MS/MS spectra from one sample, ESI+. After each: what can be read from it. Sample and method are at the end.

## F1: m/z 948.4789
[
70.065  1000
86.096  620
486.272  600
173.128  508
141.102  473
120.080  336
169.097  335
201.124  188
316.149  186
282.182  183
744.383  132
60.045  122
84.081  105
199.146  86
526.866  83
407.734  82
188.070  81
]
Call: C47H66N9O12+; most likely C47H65N9O12 as [M+H]+. No structure assigned. Confidence 0.84. Retention 5.1 min.
Peak assignments: m/z 60.045 C2H6NO+ | m/z 70.065 C4H8N+ | m/z 84.081 C5H10N+ | m/z 86.096 C5H12N+ | m/z 120.080 C8H10N+ | m/z 141.102 C7H13N2O+ | m/z 169.097 C8H13N2O2+ | m/z 173.128 C8H17N2O2+ | m/z 188.070 C11H10NO2+ | m/z 201.124 C9H17N2O3+ | m/z 282.182 C14H24N3O3+

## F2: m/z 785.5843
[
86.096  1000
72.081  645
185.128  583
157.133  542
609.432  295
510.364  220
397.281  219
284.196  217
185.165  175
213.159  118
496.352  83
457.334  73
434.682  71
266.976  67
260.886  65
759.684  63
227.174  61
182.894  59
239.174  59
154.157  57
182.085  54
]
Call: Low-mass fragments fit 157.133 C8H17N2O+, 86.096 C5H12N+, 72.081 C4H10N+. Commonly read as 86.096 (leucine or isoleucine immonium), though other structures fit. Retention 5.2 min.

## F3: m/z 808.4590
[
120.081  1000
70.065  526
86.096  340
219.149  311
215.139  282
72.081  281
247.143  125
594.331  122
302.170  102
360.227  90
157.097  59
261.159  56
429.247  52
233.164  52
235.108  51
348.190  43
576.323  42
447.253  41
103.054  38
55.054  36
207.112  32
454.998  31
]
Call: Best ion formula, uncertain: C42H62N7O9+. Confidence 0.59. Retention 5.0 min.
Peak assignments: m/z 70.065 C4H8N+ | m/z 72.081 C4H10N+ | m/z 86.096 C5H12N+ | m/z 120.081 C8H10N+ | m/z 157.097 C7H13N2O2+ | m/z 215.139 C10H19N2O3+ | m/z 219.149 C13H19N2O+ | m/z 233.164 C14H21N2O+ | m/z 235.108 C12H15N2O3+ | m/z 247.143 C14H19N2O2+ | m/z 261.159 C15H21N2O2+ | m/z 302.170 C13H24N3O5+ | m/z 360.227 C20H30N3O3+ | m/z 447.253 C29H35O4+

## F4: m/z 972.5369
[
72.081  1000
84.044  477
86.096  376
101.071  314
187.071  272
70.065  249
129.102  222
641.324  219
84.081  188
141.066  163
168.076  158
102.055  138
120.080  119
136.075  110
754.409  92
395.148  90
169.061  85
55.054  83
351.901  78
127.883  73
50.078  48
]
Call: Low-mass fragments fit 169.061 C7H9N2O3+, 168.076 C7H10N3O2+, 141.066 C6H9N2O2+, 136.075 C8H10NO+, 129.102 C6H13N2O+, 120.080 C8H10N+, 102.055 C4H8NO2+, 101.071 C4H9N2O+, 86.096 C5H12N+, 84.081 C5H10N+, 84.044 C4H6NO+, 72.081 C4H10N+, 70.065 C4H8N+, 55.054 C4H7+. Commonly read as 86.096 (leucine or isoleucine immonium), 84.081 (lysine or pipecolate immonium), 84.044 (glutamate or glutamine fragment), though other structures fit. Retention 4.2 min.

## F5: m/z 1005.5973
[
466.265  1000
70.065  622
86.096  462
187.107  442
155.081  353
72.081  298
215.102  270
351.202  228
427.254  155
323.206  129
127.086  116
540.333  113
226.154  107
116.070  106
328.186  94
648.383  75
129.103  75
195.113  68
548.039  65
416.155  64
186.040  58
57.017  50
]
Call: Low-mass fragments fit 155.081 C7H11N2O2+, 129.103 C6H13N2O+, 127.086 C6H11N2O+, 116.070 C5H10NO2+, 86.096 C5H12N+, 72.081 C4H10N+, 70.065 C4H8N+. Commonly read as 86.096 (leucine or isoleucine immonium), 70.065 (proline immonium), though other structures fit. Retention 4.8 min.

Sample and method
Species: Mus musculus
Acquired on: Q Exactive
Genotype: heterozygous Baat knockout
Material: feces
Extract: 70% methanol
Title: BAAT knockout mouse metabolome
MassIVE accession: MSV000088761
